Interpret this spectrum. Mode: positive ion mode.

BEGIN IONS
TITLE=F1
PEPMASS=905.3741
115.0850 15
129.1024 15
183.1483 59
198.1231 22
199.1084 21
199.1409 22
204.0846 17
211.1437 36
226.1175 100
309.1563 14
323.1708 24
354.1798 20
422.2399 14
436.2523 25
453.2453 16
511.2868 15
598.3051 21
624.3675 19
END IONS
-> Fragments with one fitting formula: 129.1024 C6H13N2O+. RT = 5.0 min

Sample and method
Sample origin: Homo sapiens
Mass spectrometer: maXis
Extract: methanol-water (4:1)
Clinical group: healthy
Method: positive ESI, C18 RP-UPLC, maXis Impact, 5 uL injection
Material: breast milk
